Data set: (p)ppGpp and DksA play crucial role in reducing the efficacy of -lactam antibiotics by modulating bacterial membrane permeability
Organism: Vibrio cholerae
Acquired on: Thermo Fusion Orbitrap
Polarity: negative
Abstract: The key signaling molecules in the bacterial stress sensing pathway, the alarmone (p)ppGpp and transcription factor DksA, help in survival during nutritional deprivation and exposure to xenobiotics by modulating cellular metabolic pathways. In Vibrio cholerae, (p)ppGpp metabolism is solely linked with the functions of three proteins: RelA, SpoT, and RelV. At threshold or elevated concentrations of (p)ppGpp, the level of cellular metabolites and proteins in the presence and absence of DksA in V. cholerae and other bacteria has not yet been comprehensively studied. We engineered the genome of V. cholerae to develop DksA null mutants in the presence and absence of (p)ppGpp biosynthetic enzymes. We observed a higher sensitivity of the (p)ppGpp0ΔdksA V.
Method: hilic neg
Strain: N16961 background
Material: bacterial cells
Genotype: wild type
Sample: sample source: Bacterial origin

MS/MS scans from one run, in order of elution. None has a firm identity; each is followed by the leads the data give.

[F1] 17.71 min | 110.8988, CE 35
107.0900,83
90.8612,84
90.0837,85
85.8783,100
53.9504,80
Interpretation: Likely inorganic or metal-containing ion. The spectrum may be mixed.

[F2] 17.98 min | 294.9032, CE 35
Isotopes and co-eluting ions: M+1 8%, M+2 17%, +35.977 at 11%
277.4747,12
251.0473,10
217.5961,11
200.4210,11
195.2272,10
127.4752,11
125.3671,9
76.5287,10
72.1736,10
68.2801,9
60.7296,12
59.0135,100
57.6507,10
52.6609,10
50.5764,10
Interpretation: Reads as salt cluster ion (C4H6O8ClK2-). This scan alone may not settle the call.

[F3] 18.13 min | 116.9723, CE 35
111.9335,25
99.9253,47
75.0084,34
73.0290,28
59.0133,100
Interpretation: Unassigned.

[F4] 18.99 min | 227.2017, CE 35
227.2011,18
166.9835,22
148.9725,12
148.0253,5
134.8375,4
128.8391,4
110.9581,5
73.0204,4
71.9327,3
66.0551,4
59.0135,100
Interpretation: C14H27O2-; most likely C14H28O2 as [M-H]-. No structure assigned. Likely class: Fatty Acyls. This scan alone may not settle the call. The spectrum may be mixed.
Chance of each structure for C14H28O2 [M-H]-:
- Myristic acid, CCCCCCCCCCCCCC(=O)O, p=26%
- Dodecyl acetate, CCCCCCCCCCCCOC(C)=O, p=11%
- other, p=63%
Peak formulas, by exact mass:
- m/z 227.2011 C14H27O2- (precursor)
- m/z 59.0135 C2H3O2-

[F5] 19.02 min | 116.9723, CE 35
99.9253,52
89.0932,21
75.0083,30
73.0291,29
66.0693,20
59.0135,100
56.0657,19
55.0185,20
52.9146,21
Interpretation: No confident match or formula. The spectrum may be mixed.

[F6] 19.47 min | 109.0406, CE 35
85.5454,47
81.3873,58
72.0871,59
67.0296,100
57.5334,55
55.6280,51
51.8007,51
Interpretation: Composition C5H5N2O-; not identified further. This scan alone may not settle the call. Some main peaks are unassigned, so the spectrum may be mixed. The spectrum may be mixed.

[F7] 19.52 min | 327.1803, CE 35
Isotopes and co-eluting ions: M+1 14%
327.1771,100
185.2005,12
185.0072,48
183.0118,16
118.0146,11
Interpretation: Tentative composition C18H29O3S-. The selected precursor is its M+2 isotope peak.

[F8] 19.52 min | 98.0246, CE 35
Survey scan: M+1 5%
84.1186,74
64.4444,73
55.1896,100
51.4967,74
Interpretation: Tentative composition C4H4NO2-. This scan alone may not settle the call. Some main peaks are unassigned, so the spectrum may be mixed.

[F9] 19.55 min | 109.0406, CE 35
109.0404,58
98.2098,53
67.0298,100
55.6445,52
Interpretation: Composition C5H5N2O-; not identified further. This scan alone may not settle the call. The spectrum may be mixed.

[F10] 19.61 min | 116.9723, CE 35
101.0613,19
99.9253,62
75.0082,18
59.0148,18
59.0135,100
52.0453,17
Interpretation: Unassigned. The spectrum may be mixed.

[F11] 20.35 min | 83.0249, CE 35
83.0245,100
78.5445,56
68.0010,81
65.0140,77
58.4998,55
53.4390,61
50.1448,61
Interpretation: C3H3N2O-; most likely C3H4N2O as [M-H]-. No structure assigned.

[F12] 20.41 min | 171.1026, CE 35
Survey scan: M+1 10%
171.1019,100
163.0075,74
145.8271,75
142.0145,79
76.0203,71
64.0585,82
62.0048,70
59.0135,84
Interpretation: Tentative composition C9H15O3-. Some main peaks are unassigned, so the spectrum may be mixed.

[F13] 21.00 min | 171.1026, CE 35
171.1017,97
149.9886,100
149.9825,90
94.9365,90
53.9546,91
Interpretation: Tentative composition C9H15O3-. This scan alone may not settle the call. Some main peaks are unassigned, so the spectrum may be mixed. The spectrum may be mixed.

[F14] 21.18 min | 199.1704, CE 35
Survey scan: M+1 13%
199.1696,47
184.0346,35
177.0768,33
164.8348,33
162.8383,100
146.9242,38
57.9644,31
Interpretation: Tentative composition C12H23O2-. Some main peaks are unassigned, so the spectrum may be mixed.

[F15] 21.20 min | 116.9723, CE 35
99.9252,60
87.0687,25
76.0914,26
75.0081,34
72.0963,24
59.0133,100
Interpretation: Unassigned. The spectrum may be mixed.

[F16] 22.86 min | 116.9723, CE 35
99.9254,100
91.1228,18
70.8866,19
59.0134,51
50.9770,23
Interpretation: Likely inorganic or metal-containing ion. The spectrum may be mixed.

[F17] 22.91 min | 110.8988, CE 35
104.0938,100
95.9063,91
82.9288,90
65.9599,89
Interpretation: Likely inorganic or metal-containing ion.
